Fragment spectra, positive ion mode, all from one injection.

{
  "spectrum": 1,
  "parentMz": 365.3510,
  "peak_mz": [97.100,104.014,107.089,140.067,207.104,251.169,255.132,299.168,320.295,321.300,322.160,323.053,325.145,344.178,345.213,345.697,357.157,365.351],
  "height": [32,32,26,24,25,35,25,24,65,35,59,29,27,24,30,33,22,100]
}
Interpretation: Small ions: 97.100 C7H13+. Retention time: 5.7 min.

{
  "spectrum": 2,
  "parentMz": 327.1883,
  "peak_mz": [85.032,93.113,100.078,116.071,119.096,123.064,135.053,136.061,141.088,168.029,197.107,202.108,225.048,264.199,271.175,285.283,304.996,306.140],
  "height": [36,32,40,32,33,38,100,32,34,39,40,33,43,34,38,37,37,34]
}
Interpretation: Small ions: 116.071 C5H10NO2+. Retention time: 4.9 min.

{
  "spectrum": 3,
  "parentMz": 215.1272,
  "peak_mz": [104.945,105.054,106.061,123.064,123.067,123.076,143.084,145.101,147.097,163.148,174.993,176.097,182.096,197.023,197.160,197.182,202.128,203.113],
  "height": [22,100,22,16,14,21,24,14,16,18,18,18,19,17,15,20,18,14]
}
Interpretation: Small ions: 105.054 C4H9O3+. Retention time: 4.8 min.

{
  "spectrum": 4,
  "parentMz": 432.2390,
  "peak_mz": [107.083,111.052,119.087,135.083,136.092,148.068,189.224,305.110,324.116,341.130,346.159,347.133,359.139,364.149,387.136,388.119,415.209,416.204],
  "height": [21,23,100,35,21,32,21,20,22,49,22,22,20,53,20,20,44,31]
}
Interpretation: Losses from the precursor: NH3 to 415.209. Small ions: 119.087 C9H11+. Retention time: 5.4 min.

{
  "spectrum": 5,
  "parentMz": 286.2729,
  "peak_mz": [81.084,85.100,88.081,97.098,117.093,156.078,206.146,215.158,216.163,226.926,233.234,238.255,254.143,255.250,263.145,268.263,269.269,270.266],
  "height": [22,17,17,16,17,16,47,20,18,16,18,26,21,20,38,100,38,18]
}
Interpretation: Small ions: 85.100 C6H13+. Retention time: 5.3 min.

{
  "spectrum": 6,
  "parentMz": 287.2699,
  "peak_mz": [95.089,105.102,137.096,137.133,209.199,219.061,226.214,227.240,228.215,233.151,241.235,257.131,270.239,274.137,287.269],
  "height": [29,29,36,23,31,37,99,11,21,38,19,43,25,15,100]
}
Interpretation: Small ions: 137.133 C10H17+, 105.102 C4H13N2O+. Retention time: 4.6 min.

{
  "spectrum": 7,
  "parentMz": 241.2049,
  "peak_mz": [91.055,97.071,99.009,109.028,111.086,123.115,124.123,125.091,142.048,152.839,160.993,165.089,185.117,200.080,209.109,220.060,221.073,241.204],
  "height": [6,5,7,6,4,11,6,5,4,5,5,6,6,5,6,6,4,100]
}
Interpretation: Unknown. Retention time: 3.6 min.

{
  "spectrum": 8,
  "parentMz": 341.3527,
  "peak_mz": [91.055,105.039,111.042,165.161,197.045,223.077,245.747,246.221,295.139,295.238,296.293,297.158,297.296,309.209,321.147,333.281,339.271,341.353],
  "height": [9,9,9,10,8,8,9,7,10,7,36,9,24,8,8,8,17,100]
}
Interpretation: Losses from the precursor: C2H7N to 296.293. Small ions: 91.055 C7H7+. Retention time: 6.0 min.

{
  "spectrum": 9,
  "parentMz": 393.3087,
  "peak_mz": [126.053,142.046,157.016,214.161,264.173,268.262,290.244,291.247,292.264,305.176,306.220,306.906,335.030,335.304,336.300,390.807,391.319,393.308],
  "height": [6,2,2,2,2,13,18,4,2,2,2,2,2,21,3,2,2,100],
  "label": ["C4H9NNaO2+","","","","","C17H34NO+ (loss of C4H8NNaO2)","C17H33NNaO+ (loss of C4H9NO2)","","C19H34NO+ (loss of C2H8NNaO2)","","","","","","","","","C21H42N2NaO3+ (precursor)"]
}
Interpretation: Best ion formula, uncertain: C21H42N2NaO3+. Estimated probability 0.51. Retention time: 5.3 min.
Structure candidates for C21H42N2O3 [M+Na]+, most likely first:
  Myristamidopropyl betaine, CCCCCCCCCCCCCC(=O)NCCC[N+](C)(C)CC(=O)[O-]: 0.48
  not listed: 0.52

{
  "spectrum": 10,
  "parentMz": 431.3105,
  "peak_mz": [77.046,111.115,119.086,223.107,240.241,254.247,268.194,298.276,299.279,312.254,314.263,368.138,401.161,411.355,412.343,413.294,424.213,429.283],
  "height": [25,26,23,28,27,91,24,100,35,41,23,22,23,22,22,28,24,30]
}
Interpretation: Small ions: 119.086 C9H11+. Retention time: 5.2 min.

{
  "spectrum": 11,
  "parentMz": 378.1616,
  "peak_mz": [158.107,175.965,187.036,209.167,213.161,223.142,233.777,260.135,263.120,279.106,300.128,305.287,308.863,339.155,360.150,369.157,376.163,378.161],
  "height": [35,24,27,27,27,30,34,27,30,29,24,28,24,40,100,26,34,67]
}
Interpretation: Not annotated. Retention time: 5.0 min.

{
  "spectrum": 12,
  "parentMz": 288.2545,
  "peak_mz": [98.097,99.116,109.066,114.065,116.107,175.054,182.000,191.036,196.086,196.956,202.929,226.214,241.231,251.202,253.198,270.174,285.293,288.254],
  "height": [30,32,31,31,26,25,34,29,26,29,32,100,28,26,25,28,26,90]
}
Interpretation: Small ions: 98.097 C6H12N+. Retention time: 4.6 min.

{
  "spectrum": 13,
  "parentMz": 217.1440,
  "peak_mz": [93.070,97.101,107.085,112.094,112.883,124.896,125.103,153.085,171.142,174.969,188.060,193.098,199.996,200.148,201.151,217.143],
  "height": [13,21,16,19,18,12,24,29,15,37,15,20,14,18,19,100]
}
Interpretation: Best ion formula, uncertain: C11H21O4+. A better scan would help confirm this. Retention time: 4.4 min.

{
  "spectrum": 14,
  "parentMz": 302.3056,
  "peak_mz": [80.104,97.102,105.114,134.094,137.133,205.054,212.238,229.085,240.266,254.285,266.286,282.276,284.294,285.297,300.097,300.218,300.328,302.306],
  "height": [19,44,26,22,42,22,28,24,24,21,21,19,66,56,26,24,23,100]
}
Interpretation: Losses from the precursor: H2O to 284.294. Small ions: 97.102 C7H13+. Retention time: 5.7 min.

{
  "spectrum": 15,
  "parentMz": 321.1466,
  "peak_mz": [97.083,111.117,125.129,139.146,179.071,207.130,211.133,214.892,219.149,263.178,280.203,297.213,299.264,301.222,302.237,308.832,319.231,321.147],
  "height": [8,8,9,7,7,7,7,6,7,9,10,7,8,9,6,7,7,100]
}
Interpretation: Small ions: 111.117 C8H15+. Retention time: 5.6 min.

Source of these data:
Source: Homo sapiens
Instrument: maXis
Material: hand skin swab
Method: C18 reverse phase, ESI positive, maXis
Extract: ethanol-water (1:1)
Clinical group: healthy
Study: Trace detection of skin molecules on objects Volunteers 1-11 MS/MS Data
